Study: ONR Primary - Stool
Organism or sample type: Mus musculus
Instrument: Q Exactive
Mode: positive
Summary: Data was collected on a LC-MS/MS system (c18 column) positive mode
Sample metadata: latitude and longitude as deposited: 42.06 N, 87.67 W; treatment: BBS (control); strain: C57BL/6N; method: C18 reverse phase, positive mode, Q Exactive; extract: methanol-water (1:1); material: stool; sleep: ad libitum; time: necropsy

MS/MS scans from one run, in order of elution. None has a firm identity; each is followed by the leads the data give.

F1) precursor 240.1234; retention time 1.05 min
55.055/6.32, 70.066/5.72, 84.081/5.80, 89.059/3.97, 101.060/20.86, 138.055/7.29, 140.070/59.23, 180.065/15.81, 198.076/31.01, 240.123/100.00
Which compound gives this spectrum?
Tentative composition C12H18NO4+. A better scan would help confirm this. Estimated probability 0.83.
Peak formulas, by exact mass: m/z 55.055 C4H7+ (loss of C8H11NO4); m/z 70.066 C4H8N+ (loss of C8H10O4); m/z 84.081 C5H10N+ (loss of C7H8O4); m/z 89.059 C4H9O2+ (loss of C8H9NO2); m/z 101.060 C5H9O2+ (loss of C7H9NO2); m/z 138.055 C7H8NO2+ (loss of C5H10O2); m/z 140.070 C7H10NO2+ (loss of C5H8O2); m/z 180.065 C9H10NO3+ (loss of C3H8O); m/z 198.076 C9H12NO4+ (loss of C3H6); m/z 240.123 C12H18NO4+ precursor

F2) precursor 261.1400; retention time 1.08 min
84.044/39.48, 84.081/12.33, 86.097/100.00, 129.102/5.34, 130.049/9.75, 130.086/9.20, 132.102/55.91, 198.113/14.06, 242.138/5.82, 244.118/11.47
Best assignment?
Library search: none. No confident formula. Fragments with one fitting formula: 132.102 C6H14NO2+, 86.097 C5H12N+, 84.081 C5H10N+, 84.044 C4H6NO+.

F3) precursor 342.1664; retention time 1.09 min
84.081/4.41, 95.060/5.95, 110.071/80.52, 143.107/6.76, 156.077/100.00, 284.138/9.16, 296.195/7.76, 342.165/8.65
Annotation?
Tentative composition C15H24N3O6+. A better scan would help confirm this. Estimated probability 0.71.
Peak formulas, by exact mass: m/z 84.081 C5H10N+; m/z 95.060 C5H7N2+; m/z 110.071 C5H8N3+; m/z 143.107 C8H15O2+ (loss of C7H9N3O4); m/z 156.077 C6H10N3O2+ (loss of C9H14O4); m/z 342.165 C15H24N3O6+ precursor

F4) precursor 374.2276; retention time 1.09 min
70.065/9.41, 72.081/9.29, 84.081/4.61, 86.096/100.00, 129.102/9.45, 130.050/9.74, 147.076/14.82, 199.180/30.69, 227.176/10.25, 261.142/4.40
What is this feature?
[M+H]+ of C17H31N3O6; a weak lead is Ile-Ile-Glu, CCC(C)C(N)C(=O)NC(C(=O)NC(CCC(=O)O)C(=O)O)C(C)CC or something close to it. Estimated probability 0.51.
Peak formulas, by exact mass: m/z 70.065 C4H8N+; m/z 72.081 C4H10N+; m/z 84.081 C5H10N+; m/z 86.096 C5H12N+; m/z 129.102 C6H13N2O+; m/z 130.050 C5H8NO3+; m/z 147.076 C5H11N2O3+; m/z 199.180 C11H23N2O+ (loss of C6H9NO5); m/z 227.176 C12H23N2O2+ (loss of C5H9NO4)
Candidates for C17H31N3O6 [M+H]+, with the chance of each: Ile-Ile-Glu, CCC(C)C(N)C(=O)NC(C(=O)NC(CCC(=O)O)C(=O)O)C(C)CC 0.16; Leu-Leu-Glu, CC(C)CC(N)C(=O)NC(CC(C)C)C(=O)NC(CCC(=O)O)C(=O)O 0.10; Ile-Leu-Glu, CCC(C)C(N)C(=O)NC(CC(C)C)C(=O)NC(CCC(=O)O)C(=O)O 0.07; Leu-Ile-Glu, CCC(C)C(NC(=O)C(N)CC(C)C)C(=O)NC(CCC(=O)O)C(=O)O 0.05; not listed 0.62

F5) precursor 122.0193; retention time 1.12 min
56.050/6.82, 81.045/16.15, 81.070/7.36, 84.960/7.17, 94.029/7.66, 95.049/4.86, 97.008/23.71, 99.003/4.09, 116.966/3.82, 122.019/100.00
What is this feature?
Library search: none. No confident formula.

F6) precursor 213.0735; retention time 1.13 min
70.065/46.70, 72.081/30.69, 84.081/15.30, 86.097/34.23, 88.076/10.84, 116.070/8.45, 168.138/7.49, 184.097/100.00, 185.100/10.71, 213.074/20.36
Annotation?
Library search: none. No confident formula. Fragments with one fitting formula: 70.065 C4H8N+.

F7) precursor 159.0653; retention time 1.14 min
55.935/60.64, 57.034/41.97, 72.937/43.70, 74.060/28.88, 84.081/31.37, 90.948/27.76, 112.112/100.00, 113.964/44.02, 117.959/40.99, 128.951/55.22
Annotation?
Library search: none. No confident formula. Fragments with one fitting formula: 57.034 C3H5O+.

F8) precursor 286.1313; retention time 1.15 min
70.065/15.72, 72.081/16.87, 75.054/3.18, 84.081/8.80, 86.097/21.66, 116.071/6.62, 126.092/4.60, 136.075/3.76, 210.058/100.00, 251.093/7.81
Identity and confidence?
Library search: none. No confident formula. Fragments with one fitting formula: 116.071 C5H10NO2+, 86.097 C5H12N+, 84.081 C5H10N+, 72.081 C4H10N+, 70.065 C4H8N+.

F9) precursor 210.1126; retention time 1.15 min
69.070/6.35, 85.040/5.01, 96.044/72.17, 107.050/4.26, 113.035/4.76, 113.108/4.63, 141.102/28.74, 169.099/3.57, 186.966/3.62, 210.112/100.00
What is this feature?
Ion C11H16NO3+, likely [M+H]+ of C11H15NO3; structure open. A better scan would help confirm this. Estimated probability 0.76.
Peak formulas, by exact mass: m/z 69.070 C5H9+ (loss of C6H7NO3); m/z 96.044 C5H6NO+ (loss of C6H10O2); m/z 107.050 C7H7O+ (loss of C4H9NO2); m/z 210.112 C11H16NO3+ precursor

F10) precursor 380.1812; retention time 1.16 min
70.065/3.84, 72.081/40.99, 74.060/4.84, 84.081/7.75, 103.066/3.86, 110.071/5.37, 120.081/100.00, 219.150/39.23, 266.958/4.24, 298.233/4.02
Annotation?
[M+H]+ of C18H25N3O6; a weak lead is Val-Phe-Asp, CC(C)C(N)C(=O)NC(Cc1ccccc1)C(=O)NC(CC(=O)O)C(=O)O or something close to it. Estimated probability 0.61.
Peak formulas, by exact mass: m/z 72.081 C4H10N+; m/z 74.060 C3H8NO+; m/z 84.081 C5H10N+; m/z 110.071 C5H8N3+; m/z 120.081 C8H10N+; m/z 219.150 C13H19N2O+ (loss of C5H7NO5)
Candidates for C18H25N3O6 [M+H]+, with the chance of each: Val-Phe-Asp, CC(C)C(N)C(=O)NC(Cc1ccccc1)C(=O)NC(CC(=O)O)C(=O)O 0.61; not listed 0.39

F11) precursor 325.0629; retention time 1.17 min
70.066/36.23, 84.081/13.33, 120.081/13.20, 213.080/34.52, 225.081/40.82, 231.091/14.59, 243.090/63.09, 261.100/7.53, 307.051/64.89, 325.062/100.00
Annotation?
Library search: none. No confident formula. Fragments with one fitting formula: 120.081 C8H10N+, 84.081 C5H10N+, 70.066 C4H8N+.

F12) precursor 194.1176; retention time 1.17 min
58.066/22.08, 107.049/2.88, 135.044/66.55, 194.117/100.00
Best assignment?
Ion C11H16NO2+, likely [M]+ of C11H16NO2; structure open. Estimated probability 0.88.
Peak formulas, by exact mass: m/z 58.066 C3H8N+ (loss of C8H8O2); m/z 107.049 C7H7O+ (loss of C4H9NO); m/z 135.044 C8H7O2+ (loss of C3H9N); m/z 194.117 C11H16NO2+ precursor
Candidates for C11H16NO2 [M]+, with the chance of each: (4-carboxyphenyl)methyl-trimethylazanium, C[N+](C)(C)Cc1ccc(C(=O)O)cc1 0.50; (3-carboxyphenyl)methyl-trimethylazanium, C[N+](C)(C)Cc1cccc(C(=O)O)c1 0.06; not listed 0.44

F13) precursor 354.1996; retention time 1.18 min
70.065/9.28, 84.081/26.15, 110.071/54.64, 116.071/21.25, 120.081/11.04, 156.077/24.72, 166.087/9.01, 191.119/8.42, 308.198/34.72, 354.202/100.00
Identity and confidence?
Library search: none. No confident formula. Fragments with one fitting formula: 120.081 C8H10N+, 116.071 C5H10NO2+, 110.071 C5H8N3+, 84.081 C5H10N+, 70.065 C4H8N+.

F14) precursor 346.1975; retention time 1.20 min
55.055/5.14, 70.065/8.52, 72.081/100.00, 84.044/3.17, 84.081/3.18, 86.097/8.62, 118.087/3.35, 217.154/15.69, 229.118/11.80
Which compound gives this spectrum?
[M+H]+ of C15H27N3O6; a weak lead is Val-Glu-Val, CC(C)C(N)C(=O)NC(CCC(=O)O)C(=O)NC(C(=O)O)C(C)C or something close to it. Estimated probability 0.50.
Peak formulas, by exact mass: m/z 55.055 C4H7+; m/z 70.065 C4H8N+; m/z 72.081 C4H10N+; m/z 86.097 C5H12N+; m/z 217.154 C10H21N2O3+ (loss of C5H7NO3); m/z 229.118 C10H17N2O4+ (loss of C5H11NO2)

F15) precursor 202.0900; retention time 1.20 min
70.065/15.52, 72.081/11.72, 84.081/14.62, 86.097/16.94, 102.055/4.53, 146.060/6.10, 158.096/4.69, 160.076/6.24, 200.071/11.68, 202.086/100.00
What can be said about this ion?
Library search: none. Tentative formulas, best first: C9H16NO2S+ (64% of fragment height). Fragments with one fitting formula: 102.055 C4H8NO2+, 86.097 C5H12N+, 84.081 C5H10N+, 72.081 C4H10N+, 70.065 C4H8N+.

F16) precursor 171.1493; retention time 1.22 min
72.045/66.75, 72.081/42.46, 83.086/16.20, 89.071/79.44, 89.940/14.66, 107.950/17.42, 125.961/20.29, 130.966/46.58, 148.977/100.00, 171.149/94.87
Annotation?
Tentative composition C9H19N2O+. Estimated probability 0.86.
Peak formulas, by exact mass: m/z 72.045 C3H6NO+ (loss of C6H13N); m/z 72.081 C4H10N+ (loss of C5H9NO); m/z 83.086 C6H11+ (loss of C3H8N2O); m/z 89.071 C3H9N2O+ (loss of C6H10); m/z 171.149 C9H19N2O+ precursor

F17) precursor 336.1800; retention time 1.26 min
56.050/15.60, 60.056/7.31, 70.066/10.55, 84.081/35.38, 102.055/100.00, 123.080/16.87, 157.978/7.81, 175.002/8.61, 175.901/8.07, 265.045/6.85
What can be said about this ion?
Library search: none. Tentative formulas, best first: C18H26NO5+ (68% of fragment height). If C18H26NO5+: assigned ions: 123.080 C8H11O+, 102.055 C4H8NO2+, 84.081 C5H10N+, 70.066 C4H8N+, 56.050 C3H6N+.

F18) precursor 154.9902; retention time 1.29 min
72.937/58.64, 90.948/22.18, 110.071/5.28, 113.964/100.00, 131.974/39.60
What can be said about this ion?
Likely inorganic or metal-containing ion. Estimated probability 0.80.

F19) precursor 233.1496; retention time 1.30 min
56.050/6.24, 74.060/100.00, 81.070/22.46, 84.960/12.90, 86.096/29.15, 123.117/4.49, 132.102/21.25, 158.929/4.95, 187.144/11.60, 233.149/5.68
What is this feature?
Ion C10H21N2O4+, likely [M+H]+ of C10H20N2O4; structure open. Class: Carboxylic acids and derivatives. Estimated probability 0.95.
Peak formulas, by exact mass: m/z 56.050 C3H6N+ (loss of C7H15NO4); m/z 74.060 C3H8NO+ (loss of C7H13NO3); m/z 81.070 C6H9+ (loss of C4H12N2O4); m/z 86.096 C5H12N+ (loss of C5H9NO4); m/z 123.117 C9H15+ (loss of CH6N2O4); m/z 132.102 C6H14NO2+ (loss of C4H7NO2); m/z 187.144 C9H19N2O2+ (loss of CH2O2); m/z 233.149 C10H21N2O4+ precursor
Candidates for C10H20N2O4 [M+H]+, with the chance of each: Threonylleucine, CC(C)CC(NC(=O)C(N)C(C)O)C(=O)O 0.30; Thr-Ile, CCC(C)C(NC(=O)C(N)C(C)O)C(=O)O 0.10; not listed 0.60

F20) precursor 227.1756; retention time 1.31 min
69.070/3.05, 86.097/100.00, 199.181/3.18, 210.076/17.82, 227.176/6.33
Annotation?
[M+H-H2O]+ of C12H24N2O3; a weak lead is Leucylleucine, CC(C)CC(N)C(=O)NC(CC(C)C)C(=O)O or something close to it. Class: Carboxylic acids and derivatives. Estimated probability 0.51.
Peak formulas, by exact mass: m/z 86.097 C5H12N+ (loss of C7H11NO2); m/z 227.176 C12H23N2O2+ precursor
Candidates, with the chance of each: Leucylleucine, CC(C)CC(N)C(=O)NC(CC(C)C)C(=O)O as [M+H-H2O]+ 0.14; Cyclo(L-leucyl-leucyl), CC(C)CC1NC(=O)C(CC(C)C)NC1=O as [M+H]+ 0.14; not listed 0.72

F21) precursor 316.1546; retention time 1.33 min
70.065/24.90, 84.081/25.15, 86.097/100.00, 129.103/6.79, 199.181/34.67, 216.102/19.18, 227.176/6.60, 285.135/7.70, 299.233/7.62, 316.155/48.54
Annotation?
Tentative composition C18H22NO4+. A better scan would help confirm this. Estimated probability 0.78.
Peak formulas, by exact mass: m/z 70.065 C4H8N+; m/z 84.081 C5H10N+; m/z 86.097 C5H12N+; m/z 216.102 C13H14NO2+ (loss of C5H8O2); m/z 316.155 C18H22NO4+ precursor

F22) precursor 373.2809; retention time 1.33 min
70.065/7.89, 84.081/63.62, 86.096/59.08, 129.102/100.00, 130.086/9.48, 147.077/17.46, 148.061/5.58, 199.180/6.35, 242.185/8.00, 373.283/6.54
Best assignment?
[M+H]+ of C18H36N4O4; a weak lead is Leu-Lys-Leu, CC(C)CC(N)C(=O)NC(CCCCN)C(=O)NC(CC(C)C)C(=O)O or something close to it. Estimated probability 0.52.
Peak formulas, by exact mass: m/z 70.065 C4H8N+; m/z 84.081 C5H10N+; m/z 86.096 C5H12N+; m/z 129.102 C6H13N2O+; m/z 130.086 C6H12NO2+; m/z 147.077 C5H11N2O3+; m/z 199.180 C11H23N2O+ (loss of C7H14N2O3); m/z 373.283 C18H37N4O4+ precursor

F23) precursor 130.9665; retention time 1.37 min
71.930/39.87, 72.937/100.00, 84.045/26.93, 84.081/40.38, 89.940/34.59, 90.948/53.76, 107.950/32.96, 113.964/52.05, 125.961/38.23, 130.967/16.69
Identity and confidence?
Likely inorganic or metal-containing ion. Estimated probability 0.80.

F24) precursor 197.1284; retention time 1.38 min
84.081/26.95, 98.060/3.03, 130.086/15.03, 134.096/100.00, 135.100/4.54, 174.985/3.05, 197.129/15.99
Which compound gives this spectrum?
[M+H]+ of C10H16N2O2, probably alpha-Amino-1H-pyrrole-1-hexanoic acid, NC(CCCCn1cccc1)C(=O)O. Class: Carboxylic acids and derivatives. Estimated probability 0.72.
Peak formulas, by exact mass: m/z 84.081 C5H10N+ (loss of C5H7NO2); m/z 130.086 C6H12NO2+ (*CCCCC(N)C(=O)O); m/z 134.096 C9H12N+ (loss of CH5NO2); m/z 197.129 C10H17N2O2+ precursor
Candidates for C10H16N2O2 [M+H]+, with the chance of each: alpha-Amino-1H-pyrrole-1-hexanoic acid, NC(CCCCn1cccc1)C(=O)O 0.72; not listed 0.28

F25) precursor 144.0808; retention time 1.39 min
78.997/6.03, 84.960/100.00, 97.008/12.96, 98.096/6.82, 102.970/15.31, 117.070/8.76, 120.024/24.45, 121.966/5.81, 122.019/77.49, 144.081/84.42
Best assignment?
Tentative composition C10H10N+. This ion alone may not settle the call. Much of the strong signal is not assigned to this ion.

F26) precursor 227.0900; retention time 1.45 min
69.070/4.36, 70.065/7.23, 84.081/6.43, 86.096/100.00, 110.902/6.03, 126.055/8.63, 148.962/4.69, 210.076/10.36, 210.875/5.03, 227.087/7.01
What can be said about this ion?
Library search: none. No confident formula. Fragments with one fitting formula: 84.081 C5H10N+, 70.065 C4H8N+.

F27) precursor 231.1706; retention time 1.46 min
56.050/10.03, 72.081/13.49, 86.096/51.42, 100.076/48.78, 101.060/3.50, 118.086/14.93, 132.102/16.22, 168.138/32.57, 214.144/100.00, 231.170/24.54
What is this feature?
[M+H]+ of C11H22N2O3; a weak lead is 2-(5-aminopentanoylamino)-4-methylpentanoic acid, CC(C)CC(NC(=O)CCCCN)C(=O)O or something close to it. Class: Carboxylic acids and derivatives. Estimated probability 0.54.
Peak formulas, by exact mass: m/z 56.050 C3H6N+ (loss of C8H17NO3); m/z 72.081 C4H10N+ (loss of C7H13NO3); m/z 86.096 C5H12N+ (loss of C6H11NO3); m/z 100.076 C5H10NO+ (loss of C6H13NO2); m/z 118.086 C5H12NO2+ (loss of C6H11NO); m/z 132.102 C6H14NO2+ (loss of C5H9NO); m/z 168.138 C10H18NO+ (loss of CH5NO2); m/z 214.144 C11H20NO3+ (loss of NH3); m/z 231.170 C11H23N2O3+ precursor
Candidates for C11H22N2O3 [M+H]+, with the chance of each: 2-(5-aminopentanoylamino)-4-methylpentanoic acid, CC(C)CC(NC(=O)CCCCN)C(=O)O 0.54; not listed 0.46

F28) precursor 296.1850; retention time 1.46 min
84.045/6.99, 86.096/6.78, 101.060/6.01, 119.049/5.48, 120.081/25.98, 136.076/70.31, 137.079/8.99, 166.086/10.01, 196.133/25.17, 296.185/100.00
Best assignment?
Ion C16H26NO4+, likely [M+H]+ of C16H25NO4; structure open. A better scan would help confirm this. Estimated probability 0.73.
Peak formulas, by exact mass: m/z 84.045 C4H6NO+; m/z 86.096 C5H12N+; m/z 101.060 C5H9O2+ (loss of C11H17NO2); m/z 119.049 C8H7O+ (loss of C8H19NO3); m/z 120.081 C8H10N+ (loss of C8H16O4); m/z 136.076 C8H10NO+ (loss of C8H16O3); m/z 166.086 C9H12NO2+ (loss of C7H14O2); m/z 196.133 C11H18NO2+ (loss of C5H8O2); m/z 296.185 C16H26NO4+ precursor

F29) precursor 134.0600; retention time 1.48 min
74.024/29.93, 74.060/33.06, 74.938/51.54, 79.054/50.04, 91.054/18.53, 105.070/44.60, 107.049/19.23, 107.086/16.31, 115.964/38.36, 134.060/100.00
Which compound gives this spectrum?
Tentative composition C8H8NO+.

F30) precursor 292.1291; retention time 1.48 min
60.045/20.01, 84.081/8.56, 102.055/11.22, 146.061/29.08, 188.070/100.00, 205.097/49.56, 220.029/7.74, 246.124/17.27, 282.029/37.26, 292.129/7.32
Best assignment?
[M+H]+ of C14H17N3O4; probably NC(CO)C(=O)NC(Cc1c[nH]c2ccccc12)C(=O)O or a near isomer. Class: Carboxylic acids and derivatives. Estimated probability 0.72.
Peak formulas, by exact mass: m/z 60.045 C2H6NO+; m/z 84.081 C5H10N+; m/z 102.055 C4H8NO2+ (loss of C10H10N2O2); m/z 146.061 C9H8NO+ (loss of C5H10N2O3); m/z 188.070 C11H10NO2+ (loss of C3H8N2O2); m/z 205.097 C11H13N2O2+ (loss of C3H5NO2); m/z 246.124 C13H16N3O2+ (loss of CH2O2); m/z 292.129 C14H18N3O4+ precursor
Candidates for C14H17N3O4 [M+H]+, with the chance of each: NC(CO)C(=O)NC(Cc1c[nH]c2ccccc12)C(=O)O 0.72; not listed 0.28
